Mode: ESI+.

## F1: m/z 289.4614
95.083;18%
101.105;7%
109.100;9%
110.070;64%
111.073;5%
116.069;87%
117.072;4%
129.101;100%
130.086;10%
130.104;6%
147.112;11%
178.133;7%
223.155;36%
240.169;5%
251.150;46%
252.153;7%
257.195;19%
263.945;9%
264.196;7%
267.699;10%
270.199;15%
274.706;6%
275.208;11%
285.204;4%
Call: Not annotated. RT = 4.8 min

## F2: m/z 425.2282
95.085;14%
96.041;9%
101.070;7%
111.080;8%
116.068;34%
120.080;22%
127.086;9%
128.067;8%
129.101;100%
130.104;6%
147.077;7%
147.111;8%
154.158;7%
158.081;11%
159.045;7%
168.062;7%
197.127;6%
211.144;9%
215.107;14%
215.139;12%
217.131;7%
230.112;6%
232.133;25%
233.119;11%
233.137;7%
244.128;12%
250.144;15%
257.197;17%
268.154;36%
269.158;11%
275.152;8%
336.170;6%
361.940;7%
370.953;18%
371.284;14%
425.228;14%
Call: By mass alone: 154.158 C10H20N+, 120.080 C8H10N+, 116.068 C5H10NO2+, 101.070 C4H9N2O+, 95.085 C7H11+. Possible markers: 120.080 (phenylalanine immonium). RT = 5.3 min

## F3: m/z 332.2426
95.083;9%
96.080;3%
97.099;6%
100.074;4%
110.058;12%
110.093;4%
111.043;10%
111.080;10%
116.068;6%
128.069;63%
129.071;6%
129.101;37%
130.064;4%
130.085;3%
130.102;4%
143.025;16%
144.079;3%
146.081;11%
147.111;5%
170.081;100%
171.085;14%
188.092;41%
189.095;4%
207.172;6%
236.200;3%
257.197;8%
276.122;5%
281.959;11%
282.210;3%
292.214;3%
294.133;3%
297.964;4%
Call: Ion formula probably C17H34NO5+. RT = 5.5 min.
Assigned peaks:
95.083: C7H11+
97.099: C7H13+
110.058: C6H8NO+
111.043: C6H7O2+
111.080: C7H11O+
116.068: C5H10NO2+
128.069: C6H10NO2+
130.064: C9H8N+
146.081: C6H12NO3+
170.081: C8H12NO3+
188.092: C8H14NO4+
207.172: C14H23O+

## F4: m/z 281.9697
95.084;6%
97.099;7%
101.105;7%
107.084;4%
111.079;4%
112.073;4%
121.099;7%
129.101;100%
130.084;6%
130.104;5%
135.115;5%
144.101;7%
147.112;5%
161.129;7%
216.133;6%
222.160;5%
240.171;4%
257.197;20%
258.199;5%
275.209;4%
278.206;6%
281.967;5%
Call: Not annotated. RT = 5.8 min

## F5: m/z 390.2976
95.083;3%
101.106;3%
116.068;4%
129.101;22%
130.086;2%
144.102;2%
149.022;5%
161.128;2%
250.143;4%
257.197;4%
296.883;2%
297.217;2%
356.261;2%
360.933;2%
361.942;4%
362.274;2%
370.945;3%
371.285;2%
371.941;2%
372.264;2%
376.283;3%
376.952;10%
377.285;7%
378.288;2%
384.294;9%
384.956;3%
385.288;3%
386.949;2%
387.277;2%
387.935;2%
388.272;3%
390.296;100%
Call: By mass alone: 116.068 C5H10NO2+, 101.106 C5H13N2+. RT = 6.1 min

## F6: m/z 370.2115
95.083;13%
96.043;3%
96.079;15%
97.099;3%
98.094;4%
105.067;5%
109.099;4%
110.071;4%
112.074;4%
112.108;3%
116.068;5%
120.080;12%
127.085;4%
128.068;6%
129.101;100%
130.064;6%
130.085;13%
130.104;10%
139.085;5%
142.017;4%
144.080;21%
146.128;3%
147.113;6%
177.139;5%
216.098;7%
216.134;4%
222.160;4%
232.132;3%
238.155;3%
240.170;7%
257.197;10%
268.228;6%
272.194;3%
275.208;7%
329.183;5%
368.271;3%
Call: By mass alone: 116.068 C5H10NO2+. Tentative formulas, best first: C21H28N3O3+, score 0.44. RT = 6.5 min

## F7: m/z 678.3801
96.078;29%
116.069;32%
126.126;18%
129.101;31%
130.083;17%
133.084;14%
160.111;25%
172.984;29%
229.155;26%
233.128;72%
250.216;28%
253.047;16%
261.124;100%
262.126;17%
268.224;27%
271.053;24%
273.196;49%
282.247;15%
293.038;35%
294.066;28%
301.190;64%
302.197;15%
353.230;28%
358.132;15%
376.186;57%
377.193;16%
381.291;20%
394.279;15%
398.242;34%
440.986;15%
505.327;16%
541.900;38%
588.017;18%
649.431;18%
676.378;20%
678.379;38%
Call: By mass alone: 126.126 C8H16N+, 116.069 C5H10NO2+. RT = 7.0 min

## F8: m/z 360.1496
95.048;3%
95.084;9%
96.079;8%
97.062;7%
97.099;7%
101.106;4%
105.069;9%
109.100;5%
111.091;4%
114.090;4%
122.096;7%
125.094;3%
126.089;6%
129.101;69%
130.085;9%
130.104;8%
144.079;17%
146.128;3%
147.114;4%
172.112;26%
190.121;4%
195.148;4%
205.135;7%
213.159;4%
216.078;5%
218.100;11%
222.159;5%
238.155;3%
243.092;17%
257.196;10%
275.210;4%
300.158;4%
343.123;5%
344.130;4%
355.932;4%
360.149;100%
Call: The ion is C25H18N3+. A better scan would help confirm this. RT = 7.1 min

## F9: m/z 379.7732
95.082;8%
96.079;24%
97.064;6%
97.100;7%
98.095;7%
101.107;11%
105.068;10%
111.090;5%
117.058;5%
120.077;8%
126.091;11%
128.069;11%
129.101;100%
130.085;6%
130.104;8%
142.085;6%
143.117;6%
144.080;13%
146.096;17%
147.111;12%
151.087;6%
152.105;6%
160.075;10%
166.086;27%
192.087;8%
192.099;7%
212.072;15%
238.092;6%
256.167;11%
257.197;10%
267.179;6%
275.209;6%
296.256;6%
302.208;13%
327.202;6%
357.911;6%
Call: By mass alone: 144.080 C10H10N+, 101.107 C5H13N2+, 98.095 C6H12N+, 97.100 C7H13+. RT = 7.1 min

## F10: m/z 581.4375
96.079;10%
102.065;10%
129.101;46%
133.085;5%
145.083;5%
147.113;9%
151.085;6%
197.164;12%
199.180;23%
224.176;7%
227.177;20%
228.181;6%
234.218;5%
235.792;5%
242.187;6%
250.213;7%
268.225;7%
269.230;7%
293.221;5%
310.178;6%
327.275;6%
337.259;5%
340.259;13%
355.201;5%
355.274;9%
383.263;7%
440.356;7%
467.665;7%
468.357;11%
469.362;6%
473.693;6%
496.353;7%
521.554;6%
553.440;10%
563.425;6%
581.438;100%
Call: Precursor loses H2O to 563.425, CO to 553.440. Tentative formulas, best first: C35H57N4O3+, score 0.08. RT = 7.5 min

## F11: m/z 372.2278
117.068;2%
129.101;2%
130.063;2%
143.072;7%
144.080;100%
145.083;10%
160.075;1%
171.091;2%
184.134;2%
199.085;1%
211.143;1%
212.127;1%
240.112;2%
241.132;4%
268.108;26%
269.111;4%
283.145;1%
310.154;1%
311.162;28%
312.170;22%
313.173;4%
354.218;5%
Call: Ion formula probably C21H30N3O3+. RT = 7.6 min.
Assigned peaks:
144.080: C10H10N+
241.132: C15H17N2O+
311.162: C20H23O3+ (CH7N3 lost)
312.170: C18H22N3O2+ (C3H8O lost)
354.218: C21H28N3O2+ (H2O lost)

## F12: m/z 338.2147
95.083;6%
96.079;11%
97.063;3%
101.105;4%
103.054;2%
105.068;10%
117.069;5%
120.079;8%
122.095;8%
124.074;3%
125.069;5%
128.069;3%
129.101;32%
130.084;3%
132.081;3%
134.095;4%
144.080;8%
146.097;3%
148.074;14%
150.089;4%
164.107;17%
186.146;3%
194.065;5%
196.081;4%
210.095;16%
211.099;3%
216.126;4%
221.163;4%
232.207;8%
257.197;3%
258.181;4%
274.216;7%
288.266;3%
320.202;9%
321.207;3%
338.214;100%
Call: Precursor loses H2O to 320.202. By mass alone: 101.105 C5H13N2+. RT = 7.6 min

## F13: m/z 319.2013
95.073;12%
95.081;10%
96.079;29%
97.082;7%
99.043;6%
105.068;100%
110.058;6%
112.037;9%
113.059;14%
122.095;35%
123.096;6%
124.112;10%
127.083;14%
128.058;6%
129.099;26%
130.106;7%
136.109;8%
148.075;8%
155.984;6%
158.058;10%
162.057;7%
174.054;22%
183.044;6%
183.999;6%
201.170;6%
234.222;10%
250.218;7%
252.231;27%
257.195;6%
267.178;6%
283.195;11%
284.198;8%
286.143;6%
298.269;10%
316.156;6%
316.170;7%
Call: By mass alone: 124.112 C8H14N+. Tentative formulas, best first: C18H27N2O3+, score 0.33. RT = 8.3 min

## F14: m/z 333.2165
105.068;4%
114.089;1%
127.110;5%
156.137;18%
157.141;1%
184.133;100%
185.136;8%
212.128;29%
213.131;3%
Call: Likely formula C19H28N2O3 ([M+H]+, ion C19H29N2O3+). RT = 8.7 min.
Assigned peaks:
105.068: C8H9+
127.110: C8H15O+
156.137: C9H18NO+
184.133: C10H18NO2+
212.128: C11H18NO3+

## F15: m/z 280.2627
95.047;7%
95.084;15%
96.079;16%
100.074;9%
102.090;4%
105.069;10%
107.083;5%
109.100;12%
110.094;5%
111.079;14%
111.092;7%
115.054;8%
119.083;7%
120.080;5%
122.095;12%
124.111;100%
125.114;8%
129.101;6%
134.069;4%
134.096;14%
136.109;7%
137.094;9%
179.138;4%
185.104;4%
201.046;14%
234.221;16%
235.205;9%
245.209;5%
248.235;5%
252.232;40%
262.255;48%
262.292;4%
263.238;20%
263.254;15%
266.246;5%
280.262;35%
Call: Likely formula C18H33NO ([M+H]+, ion C18H34NO+). RT = 8.7 min.
Assigned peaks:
95.047: C6H7O+
95.084: C7H11+
96.079: C6H10N+
100.074: C5H10NO+
105.069: C8H9+
107.083: C8H11+
109.100: C8H13+
110.094: C7H12N+
111.079: C7H11O+
119.083: C9H11+
120.080: C8H10N+
122.095: C8H12N+
124.111: C8H14N+
134.096: C9H12N+
137.094: C9H13O+
234.221: C16H28N+ (C2H6O lost)
235.205: C16H27O+ (C2H7N lost)
248.235: C17H30N+ (CH4O lost)
252.232: C16H30NO+ (C2H4 lost)
266.246: C17H32NO+ (CH2 lost)
280.262: precursor
Chance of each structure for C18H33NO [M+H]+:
1-(8-methyl-8-azabicyclo[3.2.1]octan-3-yl)decan-1-one, CCCCCCCCCC(=O)C1CC2CCC(C1)N2C: 12%
1-(9-azabicyclo[3.3.1]nonan-3-yl)decan-1-one, CCCCCCCCCC(=O)C1CC2CCCC(C1)N2: 4%
not listed: 84%

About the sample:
Species: Xenorhabdus
Acquired on: impact
Preparation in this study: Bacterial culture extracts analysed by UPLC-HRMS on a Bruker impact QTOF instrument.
Title: Xenorhabdus Photorhabdus GoetheUni
